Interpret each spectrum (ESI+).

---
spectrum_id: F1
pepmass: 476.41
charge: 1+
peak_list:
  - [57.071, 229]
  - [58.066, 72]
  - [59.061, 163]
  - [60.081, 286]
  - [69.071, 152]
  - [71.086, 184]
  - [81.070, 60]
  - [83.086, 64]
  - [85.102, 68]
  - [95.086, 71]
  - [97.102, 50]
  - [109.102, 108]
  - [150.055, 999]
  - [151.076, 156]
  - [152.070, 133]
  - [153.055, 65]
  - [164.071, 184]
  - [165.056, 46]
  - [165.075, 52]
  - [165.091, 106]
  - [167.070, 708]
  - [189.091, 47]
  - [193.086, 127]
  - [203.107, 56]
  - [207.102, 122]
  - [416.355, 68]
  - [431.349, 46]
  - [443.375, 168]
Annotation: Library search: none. Formula: undetermined. Fragments with one fitting formula: 109.102 C8H13+, 97.102 C7H13+, 95.086 C7H11+, 85.102 C6H13+, 83.086 C6H11+, 81.070 C6H9+, 71.086 C5H11+, 69.071 C5H9+, 60.081 C3H10N+, 59.061 C2H7N2+, 58.066 C3H8N+, 57.071 C4H9+. It comes off at 9.1 min.

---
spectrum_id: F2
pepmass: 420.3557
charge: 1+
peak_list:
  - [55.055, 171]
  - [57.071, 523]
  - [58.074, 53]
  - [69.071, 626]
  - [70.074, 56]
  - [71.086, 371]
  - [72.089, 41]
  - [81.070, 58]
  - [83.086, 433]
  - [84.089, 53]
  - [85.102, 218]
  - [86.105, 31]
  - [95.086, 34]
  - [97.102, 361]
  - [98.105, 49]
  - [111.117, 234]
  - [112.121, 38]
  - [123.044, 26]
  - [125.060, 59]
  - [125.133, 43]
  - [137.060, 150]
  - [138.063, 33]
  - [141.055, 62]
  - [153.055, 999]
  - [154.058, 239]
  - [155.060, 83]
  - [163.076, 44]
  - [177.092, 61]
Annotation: Tentative composition C27H47O3+. The selected precursor is its M+1 isotope peak. It comes off at 9.1 min.

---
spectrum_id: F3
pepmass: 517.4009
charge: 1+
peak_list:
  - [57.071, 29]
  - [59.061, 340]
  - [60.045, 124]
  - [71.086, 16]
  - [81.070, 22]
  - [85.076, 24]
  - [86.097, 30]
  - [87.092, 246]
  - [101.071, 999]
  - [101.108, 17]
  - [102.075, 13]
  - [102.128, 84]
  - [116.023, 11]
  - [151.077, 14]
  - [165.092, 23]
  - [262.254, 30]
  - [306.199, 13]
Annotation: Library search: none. Formula: undetermined. Fragments with one fitting formula: 102.128 C6H16N+, 101.071 C4H9N2O+, 87.092 C4H11N2+, 60.045 C2H6NO+, 59.061 C2H7N2+. It comes off at 9.1 min.

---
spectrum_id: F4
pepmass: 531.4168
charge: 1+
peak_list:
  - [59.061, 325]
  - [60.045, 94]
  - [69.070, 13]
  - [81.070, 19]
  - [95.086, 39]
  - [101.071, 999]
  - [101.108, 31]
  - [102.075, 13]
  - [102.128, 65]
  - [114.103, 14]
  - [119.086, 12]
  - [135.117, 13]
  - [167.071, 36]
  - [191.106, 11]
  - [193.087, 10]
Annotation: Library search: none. Formula: undetermined. Fragments with one fitting formula: 102.128 C6H16N+, 101.071 C4H9N2O+, 60.045 C2H6NO+, 59.061 C2H7N2+. It comes off at 9.1 min.

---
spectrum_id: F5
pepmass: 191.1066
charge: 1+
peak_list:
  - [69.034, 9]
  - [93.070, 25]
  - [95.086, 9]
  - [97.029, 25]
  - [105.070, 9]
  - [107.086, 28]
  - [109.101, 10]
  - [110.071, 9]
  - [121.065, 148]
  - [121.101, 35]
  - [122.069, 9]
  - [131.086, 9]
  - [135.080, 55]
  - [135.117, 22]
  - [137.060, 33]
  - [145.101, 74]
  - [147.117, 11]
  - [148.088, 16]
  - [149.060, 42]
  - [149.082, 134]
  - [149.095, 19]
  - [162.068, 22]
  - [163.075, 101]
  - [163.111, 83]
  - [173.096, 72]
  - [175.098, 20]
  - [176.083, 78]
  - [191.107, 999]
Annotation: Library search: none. Formula: undetermined. Fragments with one fitting formula: 131.086 C10H11+, 109.101 C8H13+, 107.086 C8H11+, 105.070 C8H9+, 95.086 C7H11+, 93.070 C7H9+, 69.034 C4H5O+. It comes off at 9.1 min.

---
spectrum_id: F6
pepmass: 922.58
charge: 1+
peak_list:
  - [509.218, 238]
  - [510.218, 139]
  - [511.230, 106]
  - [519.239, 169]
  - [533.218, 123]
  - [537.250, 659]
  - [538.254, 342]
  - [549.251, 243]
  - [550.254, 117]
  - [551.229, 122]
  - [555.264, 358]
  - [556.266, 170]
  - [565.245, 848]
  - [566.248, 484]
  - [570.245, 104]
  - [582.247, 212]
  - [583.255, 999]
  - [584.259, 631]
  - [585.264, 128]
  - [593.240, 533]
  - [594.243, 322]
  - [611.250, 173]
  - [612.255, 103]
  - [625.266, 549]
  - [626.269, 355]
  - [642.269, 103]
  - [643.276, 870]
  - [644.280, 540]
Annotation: Tentative composition C55H77N4O8+. The selected precursor is its M+1 isotope peak. It comes off at 9.2 min.

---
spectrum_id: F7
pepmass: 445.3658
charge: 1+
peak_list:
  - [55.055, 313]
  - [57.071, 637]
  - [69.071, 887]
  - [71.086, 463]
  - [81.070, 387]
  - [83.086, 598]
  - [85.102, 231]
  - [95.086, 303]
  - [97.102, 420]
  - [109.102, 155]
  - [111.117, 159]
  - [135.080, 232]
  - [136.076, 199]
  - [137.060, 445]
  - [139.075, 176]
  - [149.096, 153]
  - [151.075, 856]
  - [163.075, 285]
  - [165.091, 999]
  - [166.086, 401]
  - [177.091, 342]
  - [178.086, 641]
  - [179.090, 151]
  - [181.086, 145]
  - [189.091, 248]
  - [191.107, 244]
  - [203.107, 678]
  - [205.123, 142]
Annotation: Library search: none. Formula: undetermined. Fragments with one fitting formula: 111.117 C8H15+, 109.102 C8H13+, 97.102 C7H13+, 95.086 C7H11+, 85.102 C6H13+, 83.086 C6H11+, 81.070 C6H9+, 71.086 C5H11+, 69.071 C5H9+, 57.071 C4H9+, 55.055 C4H7+. It comes off at 9.2 min.

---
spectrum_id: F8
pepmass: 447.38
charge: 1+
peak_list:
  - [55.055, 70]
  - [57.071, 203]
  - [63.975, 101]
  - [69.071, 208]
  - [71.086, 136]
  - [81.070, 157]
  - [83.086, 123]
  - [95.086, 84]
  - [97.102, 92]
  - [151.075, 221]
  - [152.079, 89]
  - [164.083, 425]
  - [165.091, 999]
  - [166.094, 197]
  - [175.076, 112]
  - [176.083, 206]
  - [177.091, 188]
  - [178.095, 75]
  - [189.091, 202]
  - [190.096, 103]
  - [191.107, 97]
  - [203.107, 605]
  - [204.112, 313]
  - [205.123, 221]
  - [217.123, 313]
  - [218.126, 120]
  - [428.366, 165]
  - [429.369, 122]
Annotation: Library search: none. Formula: undetermined. Fragments with one fitting formula: 97.102 C7H13+, 95.086 C7H11+, 83.086 C6H11+, 81.070 C6H9+, 71.086 C5H11+, 69.071 C5H9+, 57.071 C4H9+, 55.055 C4H7+. It comes off at 9.2 min.

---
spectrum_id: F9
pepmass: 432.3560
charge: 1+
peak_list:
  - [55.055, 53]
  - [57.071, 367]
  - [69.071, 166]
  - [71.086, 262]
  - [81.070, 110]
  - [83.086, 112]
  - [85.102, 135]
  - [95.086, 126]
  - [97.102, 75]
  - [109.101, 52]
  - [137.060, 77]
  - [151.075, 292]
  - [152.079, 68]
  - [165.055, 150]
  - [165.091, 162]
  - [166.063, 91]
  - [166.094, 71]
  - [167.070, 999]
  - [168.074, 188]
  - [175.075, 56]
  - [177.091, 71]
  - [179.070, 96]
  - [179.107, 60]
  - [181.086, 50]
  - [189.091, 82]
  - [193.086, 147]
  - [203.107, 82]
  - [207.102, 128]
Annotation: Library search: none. Formula: undetermined. Fragments with one fitting formula: 109.101 C8H13+, 97.102 C7H13+, 95.086 C7H11+, 85.102 C6H13+, 83.086 C6H11+, 81.070 C6H9+, 71.086 C5H11+, 69.071 C5H9+, 57.071 C4H9+, 55.055 C4H7+. It comes off at 9.2 min.

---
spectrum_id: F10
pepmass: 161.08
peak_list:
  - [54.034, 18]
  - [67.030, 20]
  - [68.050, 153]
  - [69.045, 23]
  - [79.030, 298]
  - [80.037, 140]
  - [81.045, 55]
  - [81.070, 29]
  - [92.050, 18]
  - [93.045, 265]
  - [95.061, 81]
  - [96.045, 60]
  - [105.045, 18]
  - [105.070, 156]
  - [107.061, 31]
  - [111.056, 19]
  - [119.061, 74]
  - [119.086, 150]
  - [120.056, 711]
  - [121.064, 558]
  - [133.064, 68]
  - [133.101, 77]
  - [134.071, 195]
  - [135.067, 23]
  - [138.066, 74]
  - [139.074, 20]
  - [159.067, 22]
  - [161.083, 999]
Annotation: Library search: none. Formula: undetermined. Fragments with one fitting formula: 95.061 C5H7N2+, 81.045 C4H5N2+, 68.050 C4H6N+. It comes off at 9.2 min.

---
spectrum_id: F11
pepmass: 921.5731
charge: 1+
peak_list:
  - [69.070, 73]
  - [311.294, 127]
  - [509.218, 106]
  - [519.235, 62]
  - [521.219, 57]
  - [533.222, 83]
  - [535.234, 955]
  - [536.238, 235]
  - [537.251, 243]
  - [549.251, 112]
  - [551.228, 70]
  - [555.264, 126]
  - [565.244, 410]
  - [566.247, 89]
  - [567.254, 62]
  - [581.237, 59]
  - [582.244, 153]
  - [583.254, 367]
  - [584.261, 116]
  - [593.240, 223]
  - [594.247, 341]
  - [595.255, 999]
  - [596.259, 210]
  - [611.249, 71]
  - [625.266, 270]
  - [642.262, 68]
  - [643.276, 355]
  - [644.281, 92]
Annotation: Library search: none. Formula: undetermined. Fragments with one fitting formula: 69.070 C5H9+. It comes off at 9.2 min.

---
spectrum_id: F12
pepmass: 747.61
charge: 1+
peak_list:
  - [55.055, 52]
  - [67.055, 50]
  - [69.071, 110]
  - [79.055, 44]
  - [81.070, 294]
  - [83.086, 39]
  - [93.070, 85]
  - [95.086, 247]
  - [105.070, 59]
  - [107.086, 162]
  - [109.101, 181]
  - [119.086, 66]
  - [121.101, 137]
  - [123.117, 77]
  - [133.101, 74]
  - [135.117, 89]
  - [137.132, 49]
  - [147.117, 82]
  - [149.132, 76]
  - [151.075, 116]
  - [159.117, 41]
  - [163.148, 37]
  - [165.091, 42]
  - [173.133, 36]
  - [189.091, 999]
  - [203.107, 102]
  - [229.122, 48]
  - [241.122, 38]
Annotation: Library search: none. Formula: undetermined. Fragments with one fitting formula: 149.132 C11H17+, 123.117 C9H15+, 119.086 C9H11+, 109.101 C8H13+, 107.086 C8H11+, 105.070 C8H9+, 95.086 C7H11+, 93.070 C7H9+, 81.070 C6H9+, 69.071 C5H9+, 55.055 C4H7+. It comes off at 9.2 min.

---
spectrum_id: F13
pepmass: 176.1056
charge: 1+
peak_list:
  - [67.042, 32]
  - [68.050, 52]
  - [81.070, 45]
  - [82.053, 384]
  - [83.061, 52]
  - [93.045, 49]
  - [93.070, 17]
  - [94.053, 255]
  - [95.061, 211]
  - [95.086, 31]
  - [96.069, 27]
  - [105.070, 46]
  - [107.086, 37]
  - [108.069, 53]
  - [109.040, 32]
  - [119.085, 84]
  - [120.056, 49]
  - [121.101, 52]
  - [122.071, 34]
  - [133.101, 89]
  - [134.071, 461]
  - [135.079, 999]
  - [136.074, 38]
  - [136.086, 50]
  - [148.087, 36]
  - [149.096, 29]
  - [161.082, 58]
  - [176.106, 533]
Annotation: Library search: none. Formula: undetermined. Fragments with one fitting formula: 119.085 C9H11+, 68.050 C4H6N+. It comes off at 9.2 min.

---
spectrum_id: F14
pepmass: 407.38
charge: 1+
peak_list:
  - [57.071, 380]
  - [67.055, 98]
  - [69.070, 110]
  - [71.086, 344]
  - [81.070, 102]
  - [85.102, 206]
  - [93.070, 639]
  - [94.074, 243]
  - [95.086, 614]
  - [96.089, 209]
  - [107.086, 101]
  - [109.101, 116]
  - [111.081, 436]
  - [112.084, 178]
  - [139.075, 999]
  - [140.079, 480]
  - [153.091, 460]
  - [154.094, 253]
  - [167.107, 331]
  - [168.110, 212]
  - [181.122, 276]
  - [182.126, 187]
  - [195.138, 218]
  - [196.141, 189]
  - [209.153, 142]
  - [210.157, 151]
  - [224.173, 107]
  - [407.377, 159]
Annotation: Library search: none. Formula: undetermined. Fragments with one fitting formula: 109.101 C8H13+, 107.086 C8H11+, 95.086 C7H11+, 93.070 C7H9+, 85.102 C6H13+, 81.070 C6H9+, 71.086 C5H11+, 69.070 C5H9+, 67.055 C5H7+, 57.071 C4H9+. It comes off at 9.2 min.

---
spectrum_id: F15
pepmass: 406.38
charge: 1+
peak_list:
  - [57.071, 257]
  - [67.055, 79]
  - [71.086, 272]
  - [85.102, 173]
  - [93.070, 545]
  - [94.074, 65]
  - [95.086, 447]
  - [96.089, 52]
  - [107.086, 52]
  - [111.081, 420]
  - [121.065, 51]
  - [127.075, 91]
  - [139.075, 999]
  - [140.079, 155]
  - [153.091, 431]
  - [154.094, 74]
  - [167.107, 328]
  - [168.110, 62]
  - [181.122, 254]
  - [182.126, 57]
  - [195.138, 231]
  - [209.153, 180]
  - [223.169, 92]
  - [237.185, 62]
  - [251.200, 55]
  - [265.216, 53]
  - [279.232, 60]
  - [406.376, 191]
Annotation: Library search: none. Formula: undetermined. Fragments with one fitting formula: 107.086 C8H11+, 95.086 C7H11+, 93.070 C7H9+, 85.102 C6H13+, 71.086 C5H11+, 67.055 C5H7+, 57.071 C4H9+. It comes off at 9.2 min.

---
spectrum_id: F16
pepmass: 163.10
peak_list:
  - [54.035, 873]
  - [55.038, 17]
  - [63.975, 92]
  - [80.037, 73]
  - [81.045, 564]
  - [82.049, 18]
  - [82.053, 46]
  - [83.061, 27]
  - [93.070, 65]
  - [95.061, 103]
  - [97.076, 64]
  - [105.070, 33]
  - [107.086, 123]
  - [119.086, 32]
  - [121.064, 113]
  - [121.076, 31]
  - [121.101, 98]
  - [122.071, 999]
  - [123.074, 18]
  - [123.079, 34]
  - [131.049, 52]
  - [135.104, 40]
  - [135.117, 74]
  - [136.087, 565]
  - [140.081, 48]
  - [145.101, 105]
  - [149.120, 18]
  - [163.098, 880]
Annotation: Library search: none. Formula: undetermined. Fragments with one fitting formula: 107.086 C8H11+, 95.061 C5H7N2+, 93.070 C7H9+, 81.045 C4H5N2+, 54.035 C3H4N+. It comes off at 9.2 min.

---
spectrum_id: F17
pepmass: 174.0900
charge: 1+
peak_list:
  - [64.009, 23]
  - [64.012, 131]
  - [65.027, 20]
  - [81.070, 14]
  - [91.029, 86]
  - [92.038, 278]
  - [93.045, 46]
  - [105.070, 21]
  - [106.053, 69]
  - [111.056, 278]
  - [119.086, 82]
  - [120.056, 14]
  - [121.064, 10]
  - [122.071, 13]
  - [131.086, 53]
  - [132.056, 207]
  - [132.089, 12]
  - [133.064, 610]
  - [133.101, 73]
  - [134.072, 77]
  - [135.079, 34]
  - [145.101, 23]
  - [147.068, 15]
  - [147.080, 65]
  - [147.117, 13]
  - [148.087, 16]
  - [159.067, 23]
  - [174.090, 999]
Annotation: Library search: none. Formula: undetermined. Fragments with one fitting formula: 131.086 C10H11+, 119.086 C9H11+. It comes off at 9.3 min.

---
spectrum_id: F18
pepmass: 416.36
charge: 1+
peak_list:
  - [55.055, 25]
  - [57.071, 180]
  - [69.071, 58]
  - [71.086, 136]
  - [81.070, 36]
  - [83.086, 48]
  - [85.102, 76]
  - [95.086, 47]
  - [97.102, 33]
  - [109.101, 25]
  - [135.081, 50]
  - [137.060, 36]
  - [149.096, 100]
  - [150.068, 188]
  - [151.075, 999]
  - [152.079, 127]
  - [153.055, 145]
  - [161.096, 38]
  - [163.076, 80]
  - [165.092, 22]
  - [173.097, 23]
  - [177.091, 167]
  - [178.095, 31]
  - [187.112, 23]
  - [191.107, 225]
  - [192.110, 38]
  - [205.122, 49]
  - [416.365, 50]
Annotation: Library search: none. Formula: undetermined. Fragments with one fitting formula: 85.102 C6H13+, 71.086 C5H11+, 69.071 C5H9+, 57.071 C4H9+. It comes off at 9.3 min.

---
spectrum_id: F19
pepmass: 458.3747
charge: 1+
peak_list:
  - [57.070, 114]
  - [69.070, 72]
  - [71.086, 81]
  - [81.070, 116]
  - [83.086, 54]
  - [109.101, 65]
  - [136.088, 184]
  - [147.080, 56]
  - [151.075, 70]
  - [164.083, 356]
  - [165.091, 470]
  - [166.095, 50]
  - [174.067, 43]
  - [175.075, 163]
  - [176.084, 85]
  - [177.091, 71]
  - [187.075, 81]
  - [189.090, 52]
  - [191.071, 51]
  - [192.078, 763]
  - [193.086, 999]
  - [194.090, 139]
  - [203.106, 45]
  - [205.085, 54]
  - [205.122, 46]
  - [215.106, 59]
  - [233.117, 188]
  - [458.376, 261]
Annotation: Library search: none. Formula: undetermined. Fragments with one fitting formula: 109.101 C8H13+, 83.086 C6H11+, 81.070 C6H9+, 71.086 C5H11+, 69.070 C5H9+, 57.070 C4H9+. It comes off at 9.3 min.

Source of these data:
Organism: Euphorbiaceae
Instrument: Q-Exactive Plus
Preparation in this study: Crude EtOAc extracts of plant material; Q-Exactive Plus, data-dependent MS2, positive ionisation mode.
Extract: ethyl acetate
Material: plant crude extract
Method: Q-Exactive Plus, ddMS2, positive mode
Setting: New Caledonia
Dataset: New Caledonian Euphorbiaceae part1
